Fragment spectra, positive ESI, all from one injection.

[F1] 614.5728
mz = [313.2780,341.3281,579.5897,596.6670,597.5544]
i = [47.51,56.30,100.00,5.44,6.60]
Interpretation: Best ion formula, uncertain: C37H76NO5+. Retention 24.4 min.

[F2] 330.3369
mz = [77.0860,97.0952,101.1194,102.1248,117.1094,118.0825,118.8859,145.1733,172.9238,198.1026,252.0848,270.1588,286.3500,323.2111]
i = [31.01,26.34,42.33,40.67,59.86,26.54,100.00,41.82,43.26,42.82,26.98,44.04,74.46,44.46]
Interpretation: Best ion formula, uncertain: C20H44NO2+. Much of the strong signal is not assigned to this ion. Retention 23.9 min.

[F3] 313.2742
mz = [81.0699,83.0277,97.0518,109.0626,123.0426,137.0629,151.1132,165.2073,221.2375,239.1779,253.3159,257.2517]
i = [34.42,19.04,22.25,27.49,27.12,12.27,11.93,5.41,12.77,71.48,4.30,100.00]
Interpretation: Ion formula C19H37O3+; adduct and structure open. This scan alone may not settle the call. Much of the strong signal is not assigned to this ion. Retention 24.5 min.

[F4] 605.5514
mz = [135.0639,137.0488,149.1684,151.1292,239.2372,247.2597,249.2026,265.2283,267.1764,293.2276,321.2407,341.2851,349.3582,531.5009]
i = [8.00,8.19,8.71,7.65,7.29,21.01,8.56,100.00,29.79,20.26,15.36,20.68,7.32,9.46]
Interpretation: Ion formula C39H73O4+; adduct and structure open. This scan alone may not settle the call. Retention 24.4 min.

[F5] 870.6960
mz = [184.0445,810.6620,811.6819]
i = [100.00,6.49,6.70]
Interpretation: Best ion formula, uncertain: C50H97NO8P+. Retention 24.3 min.

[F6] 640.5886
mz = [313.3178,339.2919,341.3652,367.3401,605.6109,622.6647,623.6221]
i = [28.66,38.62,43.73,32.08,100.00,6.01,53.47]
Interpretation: Best ion formula, uncertain: C39H78NO5+. Much of the strong signal is not assigned to this ion. Retention 24.4 min.

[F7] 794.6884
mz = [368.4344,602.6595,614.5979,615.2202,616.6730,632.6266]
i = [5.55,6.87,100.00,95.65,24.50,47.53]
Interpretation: Ion formula C48H92NO7+; adduct and structure open. This scan alone may not settle the call. Retention 24.6 min.

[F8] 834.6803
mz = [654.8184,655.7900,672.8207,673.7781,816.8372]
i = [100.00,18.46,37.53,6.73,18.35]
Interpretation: Ion formula C48H93NNaO8+; adduct and structure open. This ion alone may not settle the call. Retention 24.6 min.

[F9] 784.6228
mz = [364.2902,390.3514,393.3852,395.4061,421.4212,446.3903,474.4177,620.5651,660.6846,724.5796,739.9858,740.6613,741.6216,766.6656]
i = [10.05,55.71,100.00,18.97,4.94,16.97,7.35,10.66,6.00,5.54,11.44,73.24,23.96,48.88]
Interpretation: Best ion formula, uncertain: C45H87NO7P+. This scan alone may not settle the call. Much of the strong signal is not assigned to this ion. Retention 24.2 min.

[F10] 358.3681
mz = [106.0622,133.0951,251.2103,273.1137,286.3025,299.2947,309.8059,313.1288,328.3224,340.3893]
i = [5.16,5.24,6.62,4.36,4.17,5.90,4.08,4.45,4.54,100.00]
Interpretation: Best ion formula, uncertain: C22H48NO2+. Much of the strong signal is not assigned to this ion. Retention 24.1 min.

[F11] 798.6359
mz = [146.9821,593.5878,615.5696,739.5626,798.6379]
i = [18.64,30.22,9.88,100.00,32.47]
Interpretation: Likely the lipid PC O-36:0 (C44H90NO7P, [M+Na]+). Retention 24.0 min.
Assigned peaks: 798.6379 C44H90NNaO7P+ (precursor); 739.5626 C41H81NaO7P+ (loss of C3H9N); 615.5696 C39H76NaO3+ (loss of C5H14NO4P); 593.5878 C39H77O3+; 146.9821 C2H5NaO4P+

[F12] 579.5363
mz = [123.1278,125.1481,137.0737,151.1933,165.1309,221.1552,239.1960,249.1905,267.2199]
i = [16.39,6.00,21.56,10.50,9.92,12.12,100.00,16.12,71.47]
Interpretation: Ion formula C37H71O4+; adduct and structure open. This scan alone may not settle the call. Much of the strong signal is not assigned to this ion. Retention 24.3 min.

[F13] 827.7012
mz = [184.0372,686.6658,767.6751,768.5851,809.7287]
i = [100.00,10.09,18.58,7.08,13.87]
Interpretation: Tentatively the lipid SM 43:2;O2 (C48H95N2O6P, [M+H]+). Retention 23.9 min.
Assigned peaks: 184.0372 C4H11NO5P+

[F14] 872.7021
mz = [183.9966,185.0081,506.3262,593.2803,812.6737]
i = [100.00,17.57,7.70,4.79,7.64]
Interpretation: Best ion formula, uncertain: C50H97NO8P+. What was isolated is the M+2 isotope of that ion. Retention 24.3 min.

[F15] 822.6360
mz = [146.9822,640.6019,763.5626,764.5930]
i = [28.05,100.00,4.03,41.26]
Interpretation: Best ion formula, uncertain: C46H90NNaO7P+. Likely class: Glycerophospholipids. This scan alone may not settle the call. Retention 23.9 min.
Assigned peaks: 764.5930 C43H84NNaO6P+ (loss of C3H6O); 763.5626 C43H81NaO7P+ (loss of C3H9N); 146.9822 C2H5NaO4P+

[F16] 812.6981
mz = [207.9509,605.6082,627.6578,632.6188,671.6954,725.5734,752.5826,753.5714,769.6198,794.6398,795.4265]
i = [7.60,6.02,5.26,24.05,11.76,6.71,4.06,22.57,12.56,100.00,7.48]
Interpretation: Best ion formula, uncertain: C48H94NO8+. Much of the strong signal is not assigned to this ion. Retention 24.7 min.

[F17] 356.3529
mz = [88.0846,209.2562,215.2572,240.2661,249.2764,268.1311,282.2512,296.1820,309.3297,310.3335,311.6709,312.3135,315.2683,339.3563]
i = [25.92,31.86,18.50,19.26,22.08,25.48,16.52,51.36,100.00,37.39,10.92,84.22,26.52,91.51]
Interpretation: Best ion formula, uncertain: C22H46NO2+. This scan alone may not settle the call. Much of the strong signal is not assigned to this ion. Retention 24.6 min.

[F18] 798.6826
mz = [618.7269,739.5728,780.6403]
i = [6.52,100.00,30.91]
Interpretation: Best ion formula, uncertain: C47H92NO8+. This scan alone may not settle the call. Much of the strong signal is not assigned to this ion. Retention 24.2 min.

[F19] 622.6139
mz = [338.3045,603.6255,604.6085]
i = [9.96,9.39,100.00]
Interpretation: Ion formula C40H80NO3+; adduct and structure open. Retention 24.7 min.

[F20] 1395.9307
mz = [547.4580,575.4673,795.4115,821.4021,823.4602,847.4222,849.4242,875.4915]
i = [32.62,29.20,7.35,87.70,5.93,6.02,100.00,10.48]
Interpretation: Best ion formula, uncertain: C75H138NaO17P2+. This scan alone may not settle the call. Much of the strong signal is not assigned to this ion. Retention 24.7 min.

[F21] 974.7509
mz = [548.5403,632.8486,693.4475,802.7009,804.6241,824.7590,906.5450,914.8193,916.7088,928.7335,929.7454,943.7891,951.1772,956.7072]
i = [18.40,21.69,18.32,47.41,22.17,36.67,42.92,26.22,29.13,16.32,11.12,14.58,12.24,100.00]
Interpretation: Best ion formula, uncertain: C54H104NO13+. This scan alone may not settle the call. Retention 24.2 min.

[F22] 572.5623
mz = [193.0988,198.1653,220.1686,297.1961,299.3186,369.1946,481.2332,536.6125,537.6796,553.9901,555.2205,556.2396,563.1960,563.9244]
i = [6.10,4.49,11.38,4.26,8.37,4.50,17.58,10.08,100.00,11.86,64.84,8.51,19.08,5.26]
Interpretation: Best ion formula, uncertain: C35H74NO4+. This scan alone may not settle the call. Much of the strong signal is not assigned to this ion. Retention 24.5 min.

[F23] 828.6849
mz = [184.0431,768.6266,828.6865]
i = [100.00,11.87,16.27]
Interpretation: Ion C48H95NO7P+, likely [M+H]+ of C48H94NO7P; structure open. This scan alone may not settle the call. Retention 24.0 min.
Assigned peaks: 828.6865 C48H95NO7P+ (precursor); 768.6266 C45H87NO6P+ (loss of C3H8O)

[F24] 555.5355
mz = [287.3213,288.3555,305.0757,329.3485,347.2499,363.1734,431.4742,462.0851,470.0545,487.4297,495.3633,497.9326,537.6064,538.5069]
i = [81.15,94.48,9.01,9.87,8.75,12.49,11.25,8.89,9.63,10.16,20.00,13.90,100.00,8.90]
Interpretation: Best ion formula, uncertain: C35H71O4+. This ion alone may not settle the call. Much of the strong signal is not assigned to this ion. Retention 24.5 min.

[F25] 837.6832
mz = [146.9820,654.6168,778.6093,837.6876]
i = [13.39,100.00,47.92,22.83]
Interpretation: Likely the lipid SM 42:1;O2 (C47H95N2O6P, [M+Na]+). Retention 24.5 min.
Assigned peaks: 837.6876 C47H95N2NaO6P+ (precursor); 778.6093 C44H86NNaO6P+ (loss of C3H9N); 654.6168 C42H81NNaO2+ (loss of C5H14NO4P); 146.9820 C2H5NaO4P+

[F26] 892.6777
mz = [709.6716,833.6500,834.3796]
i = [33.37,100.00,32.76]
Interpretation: Ion formula C50H96NNaO8P+; adduct and structure open. This scan alone may not settle the call. Retention 24.3 min.

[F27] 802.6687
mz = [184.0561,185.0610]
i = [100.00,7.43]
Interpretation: Best ion formula, uncertain: C46H93NO7P+. This scan alone may not settle the call. Retention 24.1 min.

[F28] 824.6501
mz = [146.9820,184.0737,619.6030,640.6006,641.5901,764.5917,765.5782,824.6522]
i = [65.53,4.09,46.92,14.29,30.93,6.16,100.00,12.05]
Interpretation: Best ion formula, uncertain: C46H92NNaO7P+. Likely class: Glycerophospholipids. Retention 24.1 min.
Assigned peaks: 824.6522 C46H92NNaO7P+ (precursor); 765.5782 C43H83NaO7P+ (loss of C3H9N); 764.5917 C43H84NNaO6P+ (loss of C3H8O); 640.6006 C41H79NNaO2+ (loss of C5H13O5P); 146.9820 C2H5NaO4P+

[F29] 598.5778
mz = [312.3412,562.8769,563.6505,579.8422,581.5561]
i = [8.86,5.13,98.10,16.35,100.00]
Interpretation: Ion C37H76NO4+, likely [M+NH4]+ of C37H72O4; structure open. Much of the strong signal is not assigned to this ion. Retention 24.5 min.

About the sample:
Organism or sample type: Homo sapiens
Acquired on: LTQ Orbitrap Velos
Study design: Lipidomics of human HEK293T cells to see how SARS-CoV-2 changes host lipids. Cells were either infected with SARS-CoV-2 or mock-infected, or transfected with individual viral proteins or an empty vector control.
Time: 48 h
Strain: HEK293T
Material: cells
Treatment: viral protein orf10 plasmid
Title: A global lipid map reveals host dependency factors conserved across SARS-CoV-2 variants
